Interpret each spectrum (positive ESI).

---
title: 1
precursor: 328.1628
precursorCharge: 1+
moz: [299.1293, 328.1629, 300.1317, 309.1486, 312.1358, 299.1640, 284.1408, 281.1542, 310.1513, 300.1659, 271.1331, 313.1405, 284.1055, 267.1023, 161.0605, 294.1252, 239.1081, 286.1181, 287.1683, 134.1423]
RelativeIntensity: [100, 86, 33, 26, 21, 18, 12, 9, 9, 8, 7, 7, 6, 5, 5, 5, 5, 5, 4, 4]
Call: Likely formula C20H22O4 ([M+H]+, ion C20H23O4+). What was isolated is the M+1 isotope of that ion. It comes off at 406 s.

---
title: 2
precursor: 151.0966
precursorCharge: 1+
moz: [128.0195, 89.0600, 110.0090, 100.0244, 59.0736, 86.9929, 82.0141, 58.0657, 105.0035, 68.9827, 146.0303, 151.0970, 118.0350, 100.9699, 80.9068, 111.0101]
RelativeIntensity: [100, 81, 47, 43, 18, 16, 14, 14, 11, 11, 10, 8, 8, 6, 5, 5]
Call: Composition C6H15O4+; not identified further. Much of the strong signal is not assigned to this ion. It comes off at 405 s.

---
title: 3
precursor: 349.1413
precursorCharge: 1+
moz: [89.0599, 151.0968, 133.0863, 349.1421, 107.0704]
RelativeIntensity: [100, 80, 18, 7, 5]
annotation: [null, "C6H15O4+ (C14H7Na lost)", null, "C20H22NaO4+ precursor", "C4H11O3+"]
Call: Likely formula C20H22O4 ([M+Na]+, ion C20H22NaO4+). This ion alone may not settle the call. It comes off at 405 s.

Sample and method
Species: Homo sapiens
Mass spectrometer: Q Exactive
Study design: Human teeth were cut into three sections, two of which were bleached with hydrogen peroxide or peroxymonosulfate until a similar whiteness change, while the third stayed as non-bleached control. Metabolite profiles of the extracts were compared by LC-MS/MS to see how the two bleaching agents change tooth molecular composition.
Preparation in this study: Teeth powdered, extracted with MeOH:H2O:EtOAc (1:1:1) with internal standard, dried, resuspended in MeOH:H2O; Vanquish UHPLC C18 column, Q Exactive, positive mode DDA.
Material: tooth crown (enamel and dentin)
Method: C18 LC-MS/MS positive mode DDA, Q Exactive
Treatment: peroxymonosulfate bleaching
Study: phase 3 300 human teeth samples
MassIVE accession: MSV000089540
